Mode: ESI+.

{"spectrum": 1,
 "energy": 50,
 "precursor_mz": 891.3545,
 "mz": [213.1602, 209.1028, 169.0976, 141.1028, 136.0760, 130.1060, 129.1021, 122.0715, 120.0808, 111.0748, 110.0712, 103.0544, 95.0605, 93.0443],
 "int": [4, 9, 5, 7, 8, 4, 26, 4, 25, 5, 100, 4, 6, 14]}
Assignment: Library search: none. Formula: undetermined. The spectrum may be mixed. Retention 982 s.

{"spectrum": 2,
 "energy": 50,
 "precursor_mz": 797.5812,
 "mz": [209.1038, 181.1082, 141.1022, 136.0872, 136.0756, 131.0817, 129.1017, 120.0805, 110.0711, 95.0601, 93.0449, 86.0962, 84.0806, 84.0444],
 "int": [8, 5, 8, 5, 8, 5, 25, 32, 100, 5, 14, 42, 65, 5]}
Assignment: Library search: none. Formula: undetermined. The spectrum may be mixed. Retention 983 s.

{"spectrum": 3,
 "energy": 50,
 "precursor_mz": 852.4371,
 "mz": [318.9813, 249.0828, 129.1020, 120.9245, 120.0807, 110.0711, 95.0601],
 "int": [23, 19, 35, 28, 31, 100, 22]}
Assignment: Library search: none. Formula: undetermined. Retention 986 s.

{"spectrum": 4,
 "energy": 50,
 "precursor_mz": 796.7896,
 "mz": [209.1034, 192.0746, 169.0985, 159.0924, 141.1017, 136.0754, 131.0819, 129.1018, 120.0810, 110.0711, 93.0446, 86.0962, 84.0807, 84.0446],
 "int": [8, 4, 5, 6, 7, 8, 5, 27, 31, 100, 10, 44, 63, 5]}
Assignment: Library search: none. Formula: undetermined. The spectrum may be mixed. Retention 997 s.

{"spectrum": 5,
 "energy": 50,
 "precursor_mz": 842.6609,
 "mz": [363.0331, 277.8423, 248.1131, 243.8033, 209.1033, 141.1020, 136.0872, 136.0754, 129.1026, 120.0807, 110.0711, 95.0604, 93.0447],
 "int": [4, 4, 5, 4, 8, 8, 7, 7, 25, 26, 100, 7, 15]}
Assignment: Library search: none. Formula: undetermined. The spectrum may be mixed. Retention 999 s.

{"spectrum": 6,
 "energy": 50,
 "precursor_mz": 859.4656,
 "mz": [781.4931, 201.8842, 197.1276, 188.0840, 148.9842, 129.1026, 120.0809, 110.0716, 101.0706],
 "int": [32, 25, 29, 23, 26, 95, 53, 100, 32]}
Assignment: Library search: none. Formula: undetermined. The spectrum may be mixed. Retention 999 s.

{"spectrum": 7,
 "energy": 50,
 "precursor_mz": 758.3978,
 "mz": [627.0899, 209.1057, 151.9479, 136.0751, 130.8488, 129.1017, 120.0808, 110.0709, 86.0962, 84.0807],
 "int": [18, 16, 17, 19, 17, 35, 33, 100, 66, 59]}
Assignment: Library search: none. Formula: undetermined. The spectrum may be mixed. Retention 1003 s.

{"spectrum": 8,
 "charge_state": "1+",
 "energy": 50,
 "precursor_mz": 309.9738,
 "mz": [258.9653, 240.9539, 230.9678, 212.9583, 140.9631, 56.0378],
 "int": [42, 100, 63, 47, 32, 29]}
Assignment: Likely inorganic or metal-containing ion. (p = 0.80). Retention 1004 s.

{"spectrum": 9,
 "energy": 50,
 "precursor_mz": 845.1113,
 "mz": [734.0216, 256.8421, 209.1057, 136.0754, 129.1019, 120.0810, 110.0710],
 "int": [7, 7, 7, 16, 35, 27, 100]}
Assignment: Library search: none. Formula: undetermined. The spectrum may be mixed. Retention 1012 s.

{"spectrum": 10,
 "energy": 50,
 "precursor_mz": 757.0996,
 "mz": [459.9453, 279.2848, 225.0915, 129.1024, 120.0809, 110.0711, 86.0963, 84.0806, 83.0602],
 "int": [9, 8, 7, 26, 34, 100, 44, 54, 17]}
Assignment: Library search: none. Formula: undetermined. The spectrum may be mixed. Retention 1014 s.

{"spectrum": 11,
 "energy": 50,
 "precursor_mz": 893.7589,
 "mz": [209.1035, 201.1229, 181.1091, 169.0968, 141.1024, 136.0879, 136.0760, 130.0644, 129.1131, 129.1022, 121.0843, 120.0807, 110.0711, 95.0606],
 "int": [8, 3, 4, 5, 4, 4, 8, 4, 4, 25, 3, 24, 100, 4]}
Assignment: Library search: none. Formula: undetermined. The spectrum may be mixed. Retention 1016 s.

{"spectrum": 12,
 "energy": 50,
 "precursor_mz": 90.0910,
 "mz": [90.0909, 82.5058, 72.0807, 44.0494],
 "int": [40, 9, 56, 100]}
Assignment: C4H12NO+; most likely C4H11NO as [M+H]+. No structure assigned. (p = 0.99) The spectrum may be mixed. Retention 1020 s.
Structure candidates for C4H11NO [M+H]+, most likely first: 2-(ethylamino)ethanol, CCNCCO, p=27%; Dimethylethanolamine, CN(C)CCO, p=25%; 3-(methylamino)propan-1-ol, CNCCCO, p=5%; other, p=43%
Fragment ions: 90.0909 C4H12NO+ (precursor); 72.0807 C4H10N+ (H2O lost); 44.0494 C2H6N+ (C2H6O lost)

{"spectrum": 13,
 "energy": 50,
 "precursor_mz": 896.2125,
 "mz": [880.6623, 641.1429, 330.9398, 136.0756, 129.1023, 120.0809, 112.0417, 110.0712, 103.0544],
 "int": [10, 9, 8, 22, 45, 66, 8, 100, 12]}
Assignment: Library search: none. Formula: undetermined. The spectrum may be mixed. Retention 1025 s.

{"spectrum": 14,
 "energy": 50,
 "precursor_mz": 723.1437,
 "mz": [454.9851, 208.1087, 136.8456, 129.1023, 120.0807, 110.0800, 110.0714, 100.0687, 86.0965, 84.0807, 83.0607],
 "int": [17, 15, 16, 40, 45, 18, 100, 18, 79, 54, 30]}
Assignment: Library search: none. Formula: undetermined. The spectrum may be mixed. Retention 1030 s.

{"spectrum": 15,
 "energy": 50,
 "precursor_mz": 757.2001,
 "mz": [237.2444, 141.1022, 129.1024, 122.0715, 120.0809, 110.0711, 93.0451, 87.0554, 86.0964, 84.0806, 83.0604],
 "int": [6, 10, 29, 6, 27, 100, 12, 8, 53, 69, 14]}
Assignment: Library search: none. Formula: undetermined. The spectrum may be mixed. Retention 1031 s.

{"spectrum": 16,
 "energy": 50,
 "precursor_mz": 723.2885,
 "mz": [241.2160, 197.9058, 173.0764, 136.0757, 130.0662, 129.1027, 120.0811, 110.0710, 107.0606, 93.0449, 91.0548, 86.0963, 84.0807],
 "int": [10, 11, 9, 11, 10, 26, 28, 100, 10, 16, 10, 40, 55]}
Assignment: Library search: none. Formula: undetermined. The spectrum may be mixed. Retention 1032 s.

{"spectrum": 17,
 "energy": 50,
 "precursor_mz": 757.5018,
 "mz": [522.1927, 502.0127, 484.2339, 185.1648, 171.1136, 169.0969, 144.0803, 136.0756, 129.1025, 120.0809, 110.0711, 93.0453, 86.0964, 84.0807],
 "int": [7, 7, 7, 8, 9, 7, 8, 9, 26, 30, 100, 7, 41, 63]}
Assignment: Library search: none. Formula: undetermined. The spectrum may be mixed. Retention 1036 s.

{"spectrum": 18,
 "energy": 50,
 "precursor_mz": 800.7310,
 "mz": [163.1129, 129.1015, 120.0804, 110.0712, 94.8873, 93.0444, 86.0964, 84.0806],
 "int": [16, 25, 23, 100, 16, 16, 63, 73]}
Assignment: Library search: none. Formula: undetermined. Retention 1037 s.

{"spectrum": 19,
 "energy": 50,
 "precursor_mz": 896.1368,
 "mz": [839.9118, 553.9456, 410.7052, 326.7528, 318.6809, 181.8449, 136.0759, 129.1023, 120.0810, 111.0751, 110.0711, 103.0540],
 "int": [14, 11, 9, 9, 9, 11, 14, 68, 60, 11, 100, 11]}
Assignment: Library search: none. Formula: undetermined. Retention 1038 s.

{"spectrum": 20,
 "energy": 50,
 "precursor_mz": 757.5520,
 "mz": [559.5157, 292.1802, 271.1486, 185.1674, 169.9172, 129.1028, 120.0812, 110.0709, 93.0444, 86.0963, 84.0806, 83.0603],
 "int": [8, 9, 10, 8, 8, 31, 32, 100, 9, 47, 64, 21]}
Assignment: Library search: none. Formula: undetermined. The spectrum may be mixed. Retention 1038 s.

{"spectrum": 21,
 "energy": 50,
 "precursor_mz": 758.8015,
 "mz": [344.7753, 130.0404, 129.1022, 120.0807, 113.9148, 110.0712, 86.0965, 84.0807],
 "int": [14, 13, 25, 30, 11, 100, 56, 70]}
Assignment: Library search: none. Formula: undetermined. The spectrum may be mixed. Retention 1038 s.

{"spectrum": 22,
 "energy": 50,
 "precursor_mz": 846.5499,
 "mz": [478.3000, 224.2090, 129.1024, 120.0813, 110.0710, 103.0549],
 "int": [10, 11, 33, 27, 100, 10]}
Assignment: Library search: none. Formula: undetermined. The spectrum may be mixed. Retention 1039 s.

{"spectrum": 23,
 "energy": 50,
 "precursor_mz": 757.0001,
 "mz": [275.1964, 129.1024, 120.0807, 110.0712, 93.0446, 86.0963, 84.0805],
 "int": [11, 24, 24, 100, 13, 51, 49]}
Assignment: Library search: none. Formula: undetermined. Retention 1042 s.

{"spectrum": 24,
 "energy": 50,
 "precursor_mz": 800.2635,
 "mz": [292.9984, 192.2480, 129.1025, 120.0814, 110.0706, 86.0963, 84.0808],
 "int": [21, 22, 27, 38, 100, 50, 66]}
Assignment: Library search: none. Formula: undetermined. The spectrum may be mixed. Retention 1044 s.

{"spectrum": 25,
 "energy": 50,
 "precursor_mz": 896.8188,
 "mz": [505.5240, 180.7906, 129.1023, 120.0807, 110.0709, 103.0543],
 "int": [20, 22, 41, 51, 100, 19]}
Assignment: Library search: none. Formula: undetermined. Retention 1046 s.

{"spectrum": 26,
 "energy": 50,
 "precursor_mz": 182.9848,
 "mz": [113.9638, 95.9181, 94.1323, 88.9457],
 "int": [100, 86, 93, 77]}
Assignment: Likely inorganic or metal-containing ion. (p = 0.65). Retention 1061 s.

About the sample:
Species: Homo sapiens (uninfected)
Instrument: Thermo Orbitrap Exploris 240
Time: 8 h
Material: red blood cells
Dose: 41 µM
Health: uninfected
Sample: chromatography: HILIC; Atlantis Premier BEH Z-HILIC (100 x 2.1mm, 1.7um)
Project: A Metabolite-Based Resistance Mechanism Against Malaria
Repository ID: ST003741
